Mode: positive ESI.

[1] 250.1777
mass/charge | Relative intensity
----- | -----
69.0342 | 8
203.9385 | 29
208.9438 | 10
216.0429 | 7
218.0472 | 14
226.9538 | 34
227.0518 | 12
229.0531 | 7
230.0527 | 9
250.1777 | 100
Ion formula C13H25NNaO2+; adduct and structure open. Another ion of the same compound would help confirm this. Some main peaks are unassigned, so the spectrum may be mixed. tR 7.6 min.

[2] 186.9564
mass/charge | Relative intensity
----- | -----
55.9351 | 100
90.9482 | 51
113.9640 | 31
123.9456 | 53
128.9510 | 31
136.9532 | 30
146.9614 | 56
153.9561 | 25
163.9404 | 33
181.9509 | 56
Likely inorganic or metal-containing ion. tR 8.1 min.

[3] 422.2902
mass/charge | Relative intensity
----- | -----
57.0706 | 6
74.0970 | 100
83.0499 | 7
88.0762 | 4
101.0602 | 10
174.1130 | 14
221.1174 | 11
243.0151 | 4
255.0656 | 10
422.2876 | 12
Tentative composition C24H40NO5+. A better scan would help confirm this. tR 8.0 min.

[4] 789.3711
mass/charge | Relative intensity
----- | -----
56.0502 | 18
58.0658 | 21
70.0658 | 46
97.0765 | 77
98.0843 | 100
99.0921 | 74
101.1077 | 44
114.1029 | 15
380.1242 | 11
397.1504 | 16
Tentative composition C42H53N4O11+. tR 7.6 min.

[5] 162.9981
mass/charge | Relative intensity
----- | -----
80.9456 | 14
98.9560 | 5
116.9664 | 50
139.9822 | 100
Likely inorganic or metal-containing ion. tR 7.6 min.

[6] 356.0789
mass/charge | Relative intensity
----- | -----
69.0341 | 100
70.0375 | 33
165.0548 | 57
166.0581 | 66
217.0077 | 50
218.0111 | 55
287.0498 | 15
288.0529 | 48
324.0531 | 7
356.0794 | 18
Likely metal adduct ion. tR 7.7 min.

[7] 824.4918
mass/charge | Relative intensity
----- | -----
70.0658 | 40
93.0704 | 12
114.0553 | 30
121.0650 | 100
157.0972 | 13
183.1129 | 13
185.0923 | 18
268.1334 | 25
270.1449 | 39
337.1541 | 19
Low-mass fragments fit 157.0972 C7H13N2O2+, 121.0650 C8H9O+, 114.0553 C5H8NO2+, 93.0704 C7H9+. tR 8.3 min.

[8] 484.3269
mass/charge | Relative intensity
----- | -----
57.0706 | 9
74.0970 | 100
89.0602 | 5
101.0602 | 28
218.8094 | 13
Tentative formulas, best first: C26H46NO7+ (53% of fragment height). Low-mass fragments fit 101.0602 C5H9O2+, 74.0970 C4H12N+. tR 8.0 min.

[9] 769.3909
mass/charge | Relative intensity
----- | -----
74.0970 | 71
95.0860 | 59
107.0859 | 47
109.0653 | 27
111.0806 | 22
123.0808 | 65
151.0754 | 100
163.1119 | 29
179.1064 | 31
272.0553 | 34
Fragment formulas: 151.0754 C9H11O2+, 74.0970 C4H12N+. [M+H]+ of C41H56N2O12; a weak lead is CCCNCc1c2c(O)c3c(O)c(C)c4c(c3c1O)C(=O)C(C)(OC=CC(OC)C(C)C(OC(C)=O)C(C)C(O)C(C)C(O)C(C)C=CC=C(C)C(=O)N2)O4 or something close to it. tR 8.3 min.
Ranked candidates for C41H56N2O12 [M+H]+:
- CCN(CC)C(=O)COc1cc2c(O)c3c(O)c(C)c4c(c13)C(=O)C(C)(OC=CC(OC)C(C)C(O)C(C)C(O)C(C)C(O)C(C)C=CC=C(C)C(=O)N2)O4 0.29
- CCCNCc1c2c(O)c3c(O)c(C)c4c(c3c1O)C(=O)C(C)(OC=CC(OC)C(C)C(OC(C)=O)C(C)C(O)C(C)C(O)C(C)C=CC=C(C)C(=O)N2)O4 0.07
- not listed 0.64

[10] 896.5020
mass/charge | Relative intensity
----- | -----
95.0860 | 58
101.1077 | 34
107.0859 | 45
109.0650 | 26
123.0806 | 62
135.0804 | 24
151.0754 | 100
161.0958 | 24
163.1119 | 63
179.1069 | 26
Low-mass fragments fit 163.1119 C11H15O+, 123.0806 C8H11O+, 107.0859 C8H11+, 101.1077 C5H13N2+, 95.0860 C7H11+. tR 7.7 min.

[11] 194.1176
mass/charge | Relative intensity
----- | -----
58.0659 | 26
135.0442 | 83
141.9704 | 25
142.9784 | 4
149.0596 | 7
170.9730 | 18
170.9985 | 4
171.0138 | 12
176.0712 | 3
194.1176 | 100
C11H16NO2+; most likely C11H15NO2 as [M+H]+. No structure assigned. A better scan would help confirm this. tR 7.8 min.

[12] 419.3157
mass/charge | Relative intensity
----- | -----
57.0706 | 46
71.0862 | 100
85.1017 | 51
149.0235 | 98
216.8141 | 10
C26H43O4+; most likely C26H42O4 as [M+H]+. No structure assigned. Likely class: Benzene and substituted derivatives. tR 8.3 min.
Ranked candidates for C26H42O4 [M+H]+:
- Diisononyl phthalate, CC(C)CCCCCCOC(=O)c1ccccc1C(=O)OCCCCCCC(C)C 0.30
- Bis(3,5,5-trimethylhexyl) phthalate, CC(CCOC(=O)c1ccccc1C(=O)OCCC(C)CC(C)(C)C)CC(C)(C)C 0.05
- bis(2,4-dimethylheptyl) benzene-1,2-dicarboxylate, CCCC(C)CC(C)COC(=O)c1ccccc1C(=O)OCC(C)CC(C)CCC 0.03
- not listed 0.62

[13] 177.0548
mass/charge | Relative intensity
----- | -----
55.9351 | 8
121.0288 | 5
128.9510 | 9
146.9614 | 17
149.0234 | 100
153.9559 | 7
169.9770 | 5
Fragment formulas: 149.0234 C8H5O3+, 121.0288 C7H5O2+. [M+H-H2O]+ of C10H10O4; best candidate, uncertain: Monoethyl phthalate, CCOC(=O)c1ccccc1C(=O)O. tR 8.2 min.
Ranked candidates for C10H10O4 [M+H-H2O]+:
- Monoethyl phthalate, CCOC(=O)c1ccccc1C(=O)O 0.55
- not listed 0.45

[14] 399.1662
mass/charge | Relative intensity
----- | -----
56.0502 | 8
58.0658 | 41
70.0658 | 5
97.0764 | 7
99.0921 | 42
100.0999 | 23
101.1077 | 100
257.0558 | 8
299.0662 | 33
Low-mass fragments fit 101.1077 C5H13N2+, 99.0921 C5H11N2+, 97.0764 C5H9N2+. tR 7.7 min.

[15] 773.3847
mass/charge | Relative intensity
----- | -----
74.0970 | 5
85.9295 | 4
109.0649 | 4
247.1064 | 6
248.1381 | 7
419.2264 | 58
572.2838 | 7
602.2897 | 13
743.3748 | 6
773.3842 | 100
Neutral losses: CH2O to 743.3748. Low-mass fragments fit 109.0649 C7H9O+. tR 8.3 min.

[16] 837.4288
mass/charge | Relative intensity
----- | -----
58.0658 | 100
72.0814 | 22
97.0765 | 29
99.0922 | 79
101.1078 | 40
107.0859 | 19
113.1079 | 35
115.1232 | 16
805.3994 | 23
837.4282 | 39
[M+H]+ of C44H60N4O12; a weak lead is COC1C=COC2(C)Oc3c(C)c(O)c4c(O)c(c(C=NN5CCCN(C)CC5)c(O)c4c3C2=O)NC(=O)C(C)=CC=CC(C)C(O)C(C)C(O)C(C)C(OC(C)=O)C1C or something close to it. tR 7.7 min.
Ranked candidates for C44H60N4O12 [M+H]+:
- Rifametane, CCN(CC)C(C)=NN=Cc1c2c(O)c3c(O)c(C)c4c(c3c1O)C(=O)C(C)(OC=CC(OC)C(C)C(OC(C)=O)C(C)C(O)C(C)C(O)C(C)C=CC=C(C)C(=O)N2)O4 0.24
- CCN1CCN(N=Cc2c3c(O)c4c(O)c(C)c5c(c4c2O)C(=O)C(C)(OC=CC(OC)C(C)C(OC(C)=O)C(C)C(O)C(C)C(O)C(C)C=CC=C(C)C(=O)N3)O5)CC1 0.23
- COC1C=COC2(C)Oc3c(C)c(O)c4c(O)c(c(C=NN5CCCN(C)CC5)c(O)c4c3C2=O)NC(=O)C(C)=CC=CC(C)C(O)C(C)C(O)C(C)C(OC(C)=O)C1C 0.07
- not listed 0.46

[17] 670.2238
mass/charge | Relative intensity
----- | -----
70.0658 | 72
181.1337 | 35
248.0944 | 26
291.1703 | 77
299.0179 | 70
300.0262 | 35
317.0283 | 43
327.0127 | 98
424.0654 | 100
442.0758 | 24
[M+H]+ of C32H40BrN5O6; a weak lead is CC(C)CC1C(=O)N2CCCC2C2(O)OC(NC(=O)C3(O)C=C4c5cccc6[nH]c(Br)c(c56)CC4N(C)C3)(C(C)C)C(=O)N12 or something close to it. Likely class: Ergoline and derivatives. tR 7.7 min.
Ranked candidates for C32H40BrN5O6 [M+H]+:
- CC(C)CC1C(=O)N2CCCC2C2(O)OC(NC(=O)C3(O)C=C4c5cccc6[nH]c(Br)c(c56)CC4N(C)C3)(C(C)C)C(=O)N12 0.26
- CCC(C)C1C(=O)N2CCCC2C2(O)OC(NC(=O)C3(O)C=C4c5cccc6[nH]c(Br)c(c56)CC4N(C)C3)(C(C)C)C(=O)N12 (in silico) 0.06
- not listed 0.68

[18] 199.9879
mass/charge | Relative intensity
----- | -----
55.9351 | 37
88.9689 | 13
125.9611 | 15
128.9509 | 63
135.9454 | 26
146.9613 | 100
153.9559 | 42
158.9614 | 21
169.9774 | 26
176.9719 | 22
Likely inorganic or metal-containing ion. tR 8.3 min.

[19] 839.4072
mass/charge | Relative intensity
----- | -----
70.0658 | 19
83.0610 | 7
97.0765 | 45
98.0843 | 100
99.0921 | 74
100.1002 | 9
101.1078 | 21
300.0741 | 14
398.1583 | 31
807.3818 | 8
[M+H]+ of C43H58N4O13; a weak lead is COC1C=COC2(C)Oc3c(C)c(O)c4c(O)c(c(C=NN5CCN(C)CC5)c(O)c4c3C2=O)NC(=O)C(CO)=CC=CC(C)C(O)C(C)C(O)C(C)C(OC(C)=O)C1C or something close to it. Likely class: Naphthofurans. tR 7.9 min.

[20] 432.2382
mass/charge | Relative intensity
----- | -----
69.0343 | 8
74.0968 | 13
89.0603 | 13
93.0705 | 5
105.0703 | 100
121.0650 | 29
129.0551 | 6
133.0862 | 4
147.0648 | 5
C24H34NO6+; most likely C24H30O6 as [M+NH4]+. No structure assigned. tR 8.3 min.
Ranked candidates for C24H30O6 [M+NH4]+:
- Cc1ccc(C2OC3COC(c4ccc(C(C)C)cc4)OC3C(C(O)CO)O2)cc1 (in silico) 0.11
- not listed 0.89

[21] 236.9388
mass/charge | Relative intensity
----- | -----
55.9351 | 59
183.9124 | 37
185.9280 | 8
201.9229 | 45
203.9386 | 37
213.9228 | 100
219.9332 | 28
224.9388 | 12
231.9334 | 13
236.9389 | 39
Likely inorganic or metal-containing ion. tR 8.4 min.

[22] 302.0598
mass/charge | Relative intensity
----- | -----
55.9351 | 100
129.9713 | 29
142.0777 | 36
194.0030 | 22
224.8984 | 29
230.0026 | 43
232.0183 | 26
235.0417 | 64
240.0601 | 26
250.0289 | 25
Likely iron adduct ion: FeC15H18O3+. tR 7.9 min.

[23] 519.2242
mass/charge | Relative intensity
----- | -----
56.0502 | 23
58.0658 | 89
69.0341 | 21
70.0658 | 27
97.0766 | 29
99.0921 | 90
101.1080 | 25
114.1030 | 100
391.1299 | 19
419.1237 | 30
[M+H]+ of C28H30N4O6; a weak lead is Lurtotecan, CCC1(O)C(=O)OCc2c1cc1n(c2=O)Cc2c-1nc1cc3c(cc1c2CN1CCN(C)CC1)OCCO3 or something close to it. tR 7.7 min.

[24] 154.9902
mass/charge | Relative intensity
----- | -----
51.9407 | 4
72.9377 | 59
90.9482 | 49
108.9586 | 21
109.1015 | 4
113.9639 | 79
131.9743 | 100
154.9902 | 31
Likely inorganic or metal-containing ion. tR 7.8 min.

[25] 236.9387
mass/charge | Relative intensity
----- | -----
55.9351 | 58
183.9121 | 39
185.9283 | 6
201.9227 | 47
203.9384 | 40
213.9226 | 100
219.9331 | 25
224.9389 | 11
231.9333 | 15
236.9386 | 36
Likely inorganic or metal-containing ion. tR 8.0 min.

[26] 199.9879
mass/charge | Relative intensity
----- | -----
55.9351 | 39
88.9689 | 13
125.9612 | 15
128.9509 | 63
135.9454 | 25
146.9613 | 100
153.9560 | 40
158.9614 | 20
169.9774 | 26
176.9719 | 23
Likely inorganic or metal-containing ion. tR 7.9 min.

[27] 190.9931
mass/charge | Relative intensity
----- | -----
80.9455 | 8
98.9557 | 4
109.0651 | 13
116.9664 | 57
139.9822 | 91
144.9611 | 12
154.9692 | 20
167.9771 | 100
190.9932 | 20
Likely inorganic or metal-containing ion. tR 7.8 min.

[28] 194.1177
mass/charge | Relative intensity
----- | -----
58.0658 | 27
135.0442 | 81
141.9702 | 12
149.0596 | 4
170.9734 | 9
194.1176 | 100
[M]+ of C11H16NO2; best candidate, uncertain: (4-carboxyphenyl)methyl-trimethylazanium, C[N+](C)(C)Cc1ccc(C(=O)O)cc1. tR 8.2 min.
Ranked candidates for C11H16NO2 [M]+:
- (4-carboxyphenyl)methyl-trimethylazanium, C[N+](C)(C)Cc1ccc(C(=O)O)cc1 0.55
- (3-carboxyphenyl)methyl-trimethylazanium, C[N+](C)(C)Cc1cccc(C(=O)O)c1 0.06
- not listed 0.39

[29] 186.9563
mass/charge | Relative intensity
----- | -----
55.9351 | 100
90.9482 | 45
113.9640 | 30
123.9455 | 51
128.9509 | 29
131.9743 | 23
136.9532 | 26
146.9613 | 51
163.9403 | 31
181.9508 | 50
Likely inorganic or metal-containing ion. tR 7.8 min.

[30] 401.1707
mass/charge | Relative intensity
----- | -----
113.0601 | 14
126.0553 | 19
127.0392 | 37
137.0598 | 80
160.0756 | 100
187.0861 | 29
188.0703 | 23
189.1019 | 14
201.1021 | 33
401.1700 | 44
Peaks explained: 201.1021 C12H13N2O+, 160.0756 C10H10NO+, 137.0598 C8H9O2+, 127.0392 C6H7O3+. C21H25N2O6+; most likely C21H24N2O6 as [M+H]+. No structure assigned. tR 7.7 min.

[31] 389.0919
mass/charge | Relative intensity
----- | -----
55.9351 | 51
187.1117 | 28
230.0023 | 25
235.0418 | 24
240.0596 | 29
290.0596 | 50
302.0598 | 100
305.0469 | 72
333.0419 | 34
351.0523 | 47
Likely iron adduct ion: FeC18H23NO5+. tR 7.8 min.

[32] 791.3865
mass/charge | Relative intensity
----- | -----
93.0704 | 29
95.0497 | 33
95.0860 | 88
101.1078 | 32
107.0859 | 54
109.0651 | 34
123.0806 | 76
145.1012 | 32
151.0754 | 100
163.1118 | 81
[M+H]+ of C42H54N4O11; a weak lead is COC1C=COC2(C)Oc3c(C)c(O)c4c(O)c(c5c(c4c3C2=O)=NC2(CCNCC2)N=5)NC(=O)C(C)=CC=CC(C)C(O)C(C)C(O)C(C)C(OC(C)=O)C1C or something close to it. tR 7.7 min.

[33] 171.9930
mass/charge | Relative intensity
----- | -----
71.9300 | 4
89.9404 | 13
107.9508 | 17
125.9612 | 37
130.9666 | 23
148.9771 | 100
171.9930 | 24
Likely inorganic or metal-containing ion. tR 8.4 min.

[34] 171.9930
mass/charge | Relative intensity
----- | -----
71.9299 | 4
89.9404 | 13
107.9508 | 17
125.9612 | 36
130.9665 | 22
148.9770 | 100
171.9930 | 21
Likely inorganic or metal-containing ion. tR 7.8 min.

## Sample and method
Acquired on: Q Exactive HF
Preparation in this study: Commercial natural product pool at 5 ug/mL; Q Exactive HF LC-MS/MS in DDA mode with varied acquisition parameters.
Method: DDA, AGC target 5E5
Dose: 5 ug/mL
Material: commercial natural products pool
Data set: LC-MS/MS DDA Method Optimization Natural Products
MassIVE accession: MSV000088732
